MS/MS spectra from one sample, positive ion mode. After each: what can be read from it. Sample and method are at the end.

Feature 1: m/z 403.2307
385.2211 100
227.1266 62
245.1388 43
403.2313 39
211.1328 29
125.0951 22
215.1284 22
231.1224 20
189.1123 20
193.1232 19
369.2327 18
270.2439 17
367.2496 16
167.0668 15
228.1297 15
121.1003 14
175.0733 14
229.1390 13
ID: Ion formula probably C20H35O8+. Another ion of the same compound would help confirm this. Estimated probability 0.59. RT 271 s.
Fragment ions: 121.1003 C9H13+ | 125.0951 C8H13O+ | 189.1123 C9H17O4+ | 193.1232 C12H17O2+ | 211.1328 C12H19O3+ | 215.1284 C11H19O4+ | 227.1266 C12H19O4+ | 231.1224 C11H19O5+ | 245.1388 C12H21O5+ | 385.2211 C20H33O7+ (loss of H2O) | 403.2313 C20H35O8+ precursor

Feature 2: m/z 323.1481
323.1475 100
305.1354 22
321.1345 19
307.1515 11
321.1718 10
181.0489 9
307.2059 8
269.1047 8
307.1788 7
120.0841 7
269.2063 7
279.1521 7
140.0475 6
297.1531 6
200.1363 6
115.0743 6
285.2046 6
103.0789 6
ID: Ion formula probably C17H23O6+. RT 175 s.

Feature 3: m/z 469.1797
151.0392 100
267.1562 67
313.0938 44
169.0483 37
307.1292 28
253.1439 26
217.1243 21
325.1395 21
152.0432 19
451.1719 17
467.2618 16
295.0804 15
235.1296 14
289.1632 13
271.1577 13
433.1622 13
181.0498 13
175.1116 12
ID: Mass differences fit C6H10O5 to 307.1292. Tentative formulas, best first: C21H29N2O10+ (score 0.36, explains 87%). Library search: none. RT 179 s.

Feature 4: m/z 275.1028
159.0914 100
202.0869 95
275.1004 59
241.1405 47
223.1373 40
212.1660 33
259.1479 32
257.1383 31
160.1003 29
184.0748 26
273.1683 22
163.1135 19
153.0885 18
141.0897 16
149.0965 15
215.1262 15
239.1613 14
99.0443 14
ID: Fragments with one fitting formula: 159.0914 C10H11N2+, 149.0965 C10H13O+. Often a marker: 159.0914 (tryptophan immonium); isomers are possible. Formula: undetermined. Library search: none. RT 150 s.

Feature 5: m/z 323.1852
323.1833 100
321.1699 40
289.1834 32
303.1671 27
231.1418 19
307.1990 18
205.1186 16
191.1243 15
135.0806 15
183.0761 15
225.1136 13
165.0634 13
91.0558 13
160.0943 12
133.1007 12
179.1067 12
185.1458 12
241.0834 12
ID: Fragments with one fitting formula: 133.1007 C10H13+. Formula: undetermined. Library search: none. RT 214 s.

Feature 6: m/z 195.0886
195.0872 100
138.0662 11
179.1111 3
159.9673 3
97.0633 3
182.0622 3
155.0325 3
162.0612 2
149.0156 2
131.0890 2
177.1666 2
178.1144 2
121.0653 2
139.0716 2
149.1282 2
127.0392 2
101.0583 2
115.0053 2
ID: Fragments with one fitting formula: 121.0653 C8H9O+. Formula: undetermined. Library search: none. RT 127 s.

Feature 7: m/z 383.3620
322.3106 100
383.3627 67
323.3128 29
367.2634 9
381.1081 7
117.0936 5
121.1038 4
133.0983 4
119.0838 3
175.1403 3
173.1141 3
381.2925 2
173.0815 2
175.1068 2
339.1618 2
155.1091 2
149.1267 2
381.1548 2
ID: Ion C23H47N2O2+, likely [M+H]+ of C23H46N2O2; structure open. Estimated probability 0.89. RT 379 s.
Structure candidates, most likely first: 20% CCCCCCCCC=CCCCCCCCC(=O)NCCC[N+](C)(C)[O-] as [M+H]+ | 13% CCCCCCCCC=CCCCCCCCC(=O)NCCC[N+](C)(C)O as [M]+ | 67% none of these
Fragment ions: 322.3106 C21H40NO+ (loss of C2H7NO) | 383.3627 C23H47N2O2+ precursor

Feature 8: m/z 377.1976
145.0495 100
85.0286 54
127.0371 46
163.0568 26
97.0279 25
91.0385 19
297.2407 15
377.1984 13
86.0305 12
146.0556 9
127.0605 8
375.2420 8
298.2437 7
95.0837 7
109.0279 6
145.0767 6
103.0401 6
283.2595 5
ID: Ion C16H34NaO6S+, likely [M+Na]+ of C16H34O6S; structure open. A better scan would help confirm this. Estimated probability 0.86. RT 366 s.
Structure candidates for C16H34O6S [M+Na]+, most likely first: 38% 2-(2-dodecoxyethoxy)ethyl hydrogen sulfate, CCCCCCCCCCCCOCCOCCOS(=O)(=O)O | 62% none of these
Fragment ions: 85.0286 C4H5O2+ | 91.0385 C3H7O3+ | 97.0279 C5H5O2+ | 103.0401 C4H7O3+ | 109.0279 C6H5O2+ | 127.0371 C4H8NaO3+ | 145.0495 C6H9O4+ | 163.0568 C10H11S+ | 297.2407 C16H34NaO3+ (loss of SO3) | 377.1984 C16H34NaO6S+ precursor

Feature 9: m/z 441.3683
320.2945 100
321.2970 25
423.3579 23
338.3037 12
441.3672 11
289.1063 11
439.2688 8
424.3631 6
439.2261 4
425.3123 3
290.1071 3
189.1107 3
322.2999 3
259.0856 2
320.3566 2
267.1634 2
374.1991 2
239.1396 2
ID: Likely CCCCCCC(O)CC=CCCCCCCCC(=O)NCCC[N+](C)(C)CC(=O)[O-] or a close isomer (C25H48N2O4, [M+H]+). Estimated probability 0.71. RT 307 s.
Structure candidates for C25H48N2O4 [M+H]+, most likely first: 71% CCCCCCC(O)CC=CCCCCCCCC(=O)NCCC[N+](C)(C)CC(=O)[O-] | 29% none of these
Fragment ions: 320.2945 C21H38NO+ | 338.3037 C21H40NO2+ | 423.3579 C25H47N2O3+ (loss of H2O) | 441.3672 C25H49N2O4+ precursor

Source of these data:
Organism listed for the study: Homo sapiens
Acquired on: maXis
Preparation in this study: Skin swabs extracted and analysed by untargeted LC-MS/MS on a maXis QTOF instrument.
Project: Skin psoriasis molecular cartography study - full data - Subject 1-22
Tags: Skin, Psoriasis
MassIVE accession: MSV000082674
